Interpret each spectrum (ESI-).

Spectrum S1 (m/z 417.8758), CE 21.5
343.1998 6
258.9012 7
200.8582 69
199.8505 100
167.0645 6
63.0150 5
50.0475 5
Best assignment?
Reads as inorganic or metal-containing ion. Confidence 0.80. tR 294 s.

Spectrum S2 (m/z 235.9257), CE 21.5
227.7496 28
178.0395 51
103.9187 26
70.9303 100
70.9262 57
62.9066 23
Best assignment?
Reads as inorganic or metal-containing ion. Confidence 0.65. tR 295 s.

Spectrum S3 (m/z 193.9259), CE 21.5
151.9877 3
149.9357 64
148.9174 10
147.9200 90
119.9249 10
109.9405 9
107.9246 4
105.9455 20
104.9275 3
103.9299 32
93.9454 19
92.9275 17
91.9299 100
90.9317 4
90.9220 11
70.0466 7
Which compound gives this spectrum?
Reads as inorganic or metal-containing ion. Confidence 0.80. tR 293 s.

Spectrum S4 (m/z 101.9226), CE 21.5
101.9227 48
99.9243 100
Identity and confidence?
Reads as inorganic or metal-containing ion. This scan alone may not settle the call. Confidence 0.78. The spectrum may be mixed. tR 290 s.

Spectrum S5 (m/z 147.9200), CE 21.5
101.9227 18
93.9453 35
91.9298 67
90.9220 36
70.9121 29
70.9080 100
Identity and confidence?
Reads as inorganic or metal-containing ion. This scan alone may not settle the call. Confidence 0.78. tR 292 s.

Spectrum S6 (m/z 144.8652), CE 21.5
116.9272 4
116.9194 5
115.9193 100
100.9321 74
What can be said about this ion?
Reads as inorganic or metal-containing ion. Confidence 0.80. The spectrum may be mixed. tR 291 s.

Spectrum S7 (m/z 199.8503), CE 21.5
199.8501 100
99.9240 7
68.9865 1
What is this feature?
Reads as inorganic or metal-containing ion. This scan alone may not settle the call. Confidence 0.78. tR 292 s.

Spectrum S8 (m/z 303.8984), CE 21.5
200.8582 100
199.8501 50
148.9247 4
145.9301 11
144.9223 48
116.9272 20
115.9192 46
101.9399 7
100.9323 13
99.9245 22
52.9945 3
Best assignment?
Reads as inorganic or metal-containing ion. Confidence 0.80. tR 291 s.

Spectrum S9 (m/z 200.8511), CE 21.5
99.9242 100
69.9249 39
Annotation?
Reads as inorganic or metal-containing ion. This scan alone may not settle the call. Confidence 0.78. The spectrum may be mixed. tR 293 s.

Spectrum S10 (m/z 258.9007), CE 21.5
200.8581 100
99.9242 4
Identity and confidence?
Reads as inorganic or metal-containing ion. This scan alone may not settle the call. Confidence 0.78. tR 293 s.

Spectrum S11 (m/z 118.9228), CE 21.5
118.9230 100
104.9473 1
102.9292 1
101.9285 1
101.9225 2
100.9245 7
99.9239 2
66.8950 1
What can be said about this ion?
Reads as inorganic or metal-containing ion. Confidence 0.80. tR 295 s.

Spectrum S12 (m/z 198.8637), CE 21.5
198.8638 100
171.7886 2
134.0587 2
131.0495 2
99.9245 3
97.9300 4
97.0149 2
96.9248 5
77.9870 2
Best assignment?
Reads as inorganic or metal-containing ion. Confidence 0.65. tR 293 s.

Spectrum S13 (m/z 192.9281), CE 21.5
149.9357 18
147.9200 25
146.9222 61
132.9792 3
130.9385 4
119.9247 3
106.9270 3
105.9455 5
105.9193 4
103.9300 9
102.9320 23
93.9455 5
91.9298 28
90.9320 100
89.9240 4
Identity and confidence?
Reads as inorganic or metal-containing ion. Confidence 0.80. tR 293 s.

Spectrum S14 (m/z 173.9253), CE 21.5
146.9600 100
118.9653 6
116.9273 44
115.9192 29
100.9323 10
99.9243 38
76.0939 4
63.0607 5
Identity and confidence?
Reads as inorganic or metal-containing ion. Confidence 0.80. tR 290 s.

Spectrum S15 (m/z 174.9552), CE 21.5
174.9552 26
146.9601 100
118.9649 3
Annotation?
Reads as inorganic or metal-containing ion. This scan alone may not settle the call. Confidence 0.78. tR 296 s.

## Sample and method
Organism: Solanum lycopersicum
Acquired on: Thermo Q Exactive Plus Orbitrap
Run details: strain: Moneymaker; extract: isopropanol/chloroform/methanol lipid extraction; method: C30 reversed phase, negative mode; material: roots; treatment: hypoxia (48 h waterlogging); chromatography: Reversed phase; Thermo Accucore C30 (150 x 2.1mm,2.6um)
Project: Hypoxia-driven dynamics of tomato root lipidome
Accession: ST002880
